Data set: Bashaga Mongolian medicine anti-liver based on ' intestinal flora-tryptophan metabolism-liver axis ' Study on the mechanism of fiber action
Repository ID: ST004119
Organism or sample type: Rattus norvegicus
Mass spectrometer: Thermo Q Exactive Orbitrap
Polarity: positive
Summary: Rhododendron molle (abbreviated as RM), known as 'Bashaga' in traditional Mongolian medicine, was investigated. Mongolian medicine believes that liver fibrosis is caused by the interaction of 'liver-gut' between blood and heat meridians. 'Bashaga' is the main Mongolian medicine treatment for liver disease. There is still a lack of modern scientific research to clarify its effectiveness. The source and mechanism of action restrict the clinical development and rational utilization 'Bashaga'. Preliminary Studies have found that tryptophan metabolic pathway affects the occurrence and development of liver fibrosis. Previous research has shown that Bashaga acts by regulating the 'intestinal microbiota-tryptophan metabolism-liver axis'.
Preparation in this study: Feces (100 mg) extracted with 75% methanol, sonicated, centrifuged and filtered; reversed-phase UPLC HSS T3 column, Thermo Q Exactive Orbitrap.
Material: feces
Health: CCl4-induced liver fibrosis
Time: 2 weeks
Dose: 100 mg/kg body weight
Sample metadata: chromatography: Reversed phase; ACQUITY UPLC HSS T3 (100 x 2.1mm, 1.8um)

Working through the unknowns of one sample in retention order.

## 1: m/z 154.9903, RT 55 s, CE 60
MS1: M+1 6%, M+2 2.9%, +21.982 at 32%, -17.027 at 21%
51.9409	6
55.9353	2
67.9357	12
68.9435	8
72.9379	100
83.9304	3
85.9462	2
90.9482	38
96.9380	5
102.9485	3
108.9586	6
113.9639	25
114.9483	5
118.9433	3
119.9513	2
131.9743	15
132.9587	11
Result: Likely inorganic or metal-containing ion.

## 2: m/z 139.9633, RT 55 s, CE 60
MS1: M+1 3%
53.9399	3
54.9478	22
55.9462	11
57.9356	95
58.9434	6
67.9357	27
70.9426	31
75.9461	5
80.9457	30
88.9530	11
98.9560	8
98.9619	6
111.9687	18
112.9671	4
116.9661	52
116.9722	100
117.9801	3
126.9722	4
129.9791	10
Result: Likely inorganic or metal-containing ion.

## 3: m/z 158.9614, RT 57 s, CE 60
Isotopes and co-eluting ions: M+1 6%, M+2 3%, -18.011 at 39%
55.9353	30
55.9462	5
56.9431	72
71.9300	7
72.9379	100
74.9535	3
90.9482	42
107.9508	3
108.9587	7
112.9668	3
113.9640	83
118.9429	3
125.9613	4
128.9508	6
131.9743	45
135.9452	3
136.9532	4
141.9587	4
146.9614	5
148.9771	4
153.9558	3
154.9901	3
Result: Likely inorganic or metal-containing ion.

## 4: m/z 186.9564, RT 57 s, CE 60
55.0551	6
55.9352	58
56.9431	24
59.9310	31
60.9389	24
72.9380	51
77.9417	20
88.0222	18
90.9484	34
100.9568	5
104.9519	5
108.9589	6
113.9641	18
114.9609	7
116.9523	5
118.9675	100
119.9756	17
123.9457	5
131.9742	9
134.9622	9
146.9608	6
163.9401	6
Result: Likely inorganic or metal-containing ion. The spectrum may be mixed.

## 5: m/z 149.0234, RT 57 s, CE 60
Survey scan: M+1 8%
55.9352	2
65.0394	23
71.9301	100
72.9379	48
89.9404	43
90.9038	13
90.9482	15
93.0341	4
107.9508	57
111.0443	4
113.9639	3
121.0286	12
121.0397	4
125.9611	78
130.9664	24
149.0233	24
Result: Ion formula C8H5O3+; adduct and structure open. May be an in-source fragment. Some main peaks are unassigned, so the spectrum may be mixed.

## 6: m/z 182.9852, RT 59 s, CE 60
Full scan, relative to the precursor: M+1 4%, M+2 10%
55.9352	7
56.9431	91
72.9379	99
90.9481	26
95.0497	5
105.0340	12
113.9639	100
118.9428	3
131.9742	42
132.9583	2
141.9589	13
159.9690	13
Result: Likely inorganic or metal-containing ion.

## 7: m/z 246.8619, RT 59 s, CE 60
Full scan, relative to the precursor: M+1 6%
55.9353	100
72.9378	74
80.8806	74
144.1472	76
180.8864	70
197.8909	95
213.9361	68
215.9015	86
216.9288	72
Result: Likely inorganic or metal-containing ion.

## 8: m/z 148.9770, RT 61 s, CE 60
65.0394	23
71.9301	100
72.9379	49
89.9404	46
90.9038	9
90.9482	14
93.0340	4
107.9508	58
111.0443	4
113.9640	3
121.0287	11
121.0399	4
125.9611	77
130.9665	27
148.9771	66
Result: Likely inorganic or metal-containing ion. The spectrum may be mixed.

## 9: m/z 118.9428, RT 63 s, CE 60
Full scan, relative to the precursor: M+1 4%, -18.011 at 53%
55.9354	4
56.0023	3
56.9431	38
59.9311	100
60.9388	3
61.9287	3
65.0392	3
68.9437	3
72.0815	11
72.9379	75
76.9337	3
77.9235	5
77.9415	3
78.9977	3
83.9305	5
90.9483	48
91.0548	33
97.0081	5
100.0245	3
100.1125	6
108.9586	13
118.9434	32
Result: Likely inorganic or metal-containing ion.

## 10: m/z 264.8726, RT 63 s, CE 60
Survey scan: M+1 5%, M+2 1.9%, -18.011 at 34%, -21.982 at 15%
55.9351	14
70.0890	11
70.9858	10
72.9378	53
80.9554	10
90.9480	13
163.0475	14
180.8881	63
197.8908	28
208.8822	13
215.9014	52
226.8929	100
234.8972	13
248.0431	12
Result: Likely inorganic or metal-containing ion.

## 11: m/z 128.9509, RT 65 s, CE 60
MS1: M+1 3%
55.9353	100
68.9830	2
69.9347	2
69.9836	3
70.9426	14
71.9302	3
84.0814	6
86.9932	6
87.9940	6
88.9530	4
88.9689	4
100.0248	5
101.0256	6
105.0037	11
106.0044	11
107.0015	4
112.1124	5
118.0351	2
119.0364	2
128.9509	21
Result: Likely inorganic or metal-containing ion.

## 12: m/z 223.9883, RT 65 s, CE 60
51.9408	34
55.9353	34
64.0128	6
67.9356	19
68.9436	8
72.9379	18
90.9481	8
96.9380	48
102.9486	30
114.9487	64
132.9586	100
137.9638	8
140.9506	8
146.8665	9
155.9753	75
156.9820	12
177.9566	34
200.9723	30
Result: Likely inorganic or metal-containing ion.

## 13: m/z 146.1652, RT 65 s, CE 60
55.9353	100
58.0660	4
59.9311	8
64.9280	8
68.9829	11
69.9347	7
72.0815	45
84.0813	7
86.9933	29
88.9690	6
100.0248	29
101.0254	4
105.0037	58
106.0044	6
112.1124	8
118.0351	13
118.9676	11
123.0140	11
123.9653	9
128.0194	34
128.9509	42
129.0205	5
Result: Ion formula C7H20N3+; adduct and structure open. Some main peaks are unassigned, so the spectrum may be mixed. The spectrum may be mixed.

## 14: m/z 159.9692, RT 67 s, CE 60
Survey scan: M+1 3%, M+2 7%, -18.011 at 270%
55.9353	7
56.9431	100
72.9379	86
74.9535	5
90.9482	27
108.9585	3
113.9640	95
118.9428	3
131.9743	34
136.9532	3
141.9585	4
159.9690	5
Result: Likely inorganic or metal-containing ion.

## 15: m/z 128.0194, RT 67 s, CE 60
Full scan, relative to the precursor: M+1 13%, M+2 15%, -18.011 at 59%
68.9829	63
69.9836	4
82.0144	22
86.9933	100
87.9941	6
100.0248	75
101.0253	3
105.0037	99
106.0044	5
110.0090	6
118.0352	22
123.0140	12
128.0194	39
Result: Probably not a sample metabolite as such: magnesium adduct ion, MgC3H6NO3+.

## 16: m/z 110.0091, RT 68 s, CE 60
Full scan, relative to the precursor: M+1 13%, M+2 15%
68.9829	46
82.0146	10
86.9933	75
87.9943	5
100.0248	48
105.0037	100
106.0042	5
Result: Probably not a sample metabolite as such: magnesium adduct ion, MgC3H4NO2+.

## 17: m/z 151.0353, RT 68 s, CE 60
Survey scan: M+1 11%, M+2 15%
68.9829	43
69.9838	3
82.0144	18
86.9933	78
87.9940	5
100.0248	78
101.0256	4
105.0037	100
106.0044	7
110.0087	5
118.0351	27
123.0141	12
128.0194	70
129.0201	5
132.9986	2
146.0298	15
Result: Probably not a sample metabolite as such: magnesium adduct ion, MgC5H7N2O2+.

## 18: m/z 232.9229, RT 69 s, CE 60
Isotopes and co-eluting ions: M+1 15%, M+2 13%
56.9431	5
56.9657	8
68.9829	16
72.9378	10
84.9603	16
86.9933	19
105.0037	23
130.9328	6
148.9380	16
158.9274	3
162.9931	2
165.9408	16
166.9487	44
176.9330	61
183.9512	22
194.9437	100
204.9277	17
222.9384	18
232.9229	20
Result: Likely inorganic or metal-containing ion.

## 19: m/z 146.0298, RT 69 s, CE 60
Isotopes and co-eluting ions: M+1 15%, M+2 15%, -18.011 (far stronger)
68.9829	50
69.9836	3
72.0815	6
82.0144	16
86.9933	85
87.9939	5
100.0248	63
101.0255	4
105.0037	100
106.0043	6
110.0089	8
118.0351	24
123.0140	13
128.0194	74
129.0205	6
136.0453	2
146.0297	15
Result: Probably not a sample metabolite as such: magnesium adduct ion, MgC3H8NO4+.

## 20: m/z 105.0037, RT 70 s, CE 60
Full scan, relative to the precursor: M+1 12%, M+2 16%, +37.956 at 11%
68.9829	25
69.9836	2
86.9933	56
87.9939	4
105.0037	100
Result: Probably not a sample metabolite as such: magnesium adduct ion, MgCH5O4+.

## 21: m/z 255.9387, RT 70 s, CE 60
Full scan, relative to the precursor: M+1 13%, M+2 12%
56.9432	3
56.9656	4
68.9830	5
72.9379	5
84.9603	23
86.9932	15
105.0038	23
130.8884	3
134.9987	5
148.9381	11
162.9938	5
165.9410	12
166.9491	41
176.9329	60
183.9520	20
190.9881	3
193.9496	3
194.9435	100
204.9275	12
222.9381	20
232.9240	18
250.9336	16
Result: Likely inorganic or metal-containing ion.

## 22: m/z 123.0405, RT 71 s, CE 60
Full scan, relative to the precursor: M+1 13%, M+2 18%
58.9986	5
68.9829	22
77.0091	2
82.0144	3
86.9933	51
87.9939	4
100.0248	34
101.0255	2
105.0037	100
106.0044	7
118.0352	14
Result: Probably not a sample metabolite as such: magnesium adduct ion, MgC4H7N2O+. This scan alone may not settle the call.
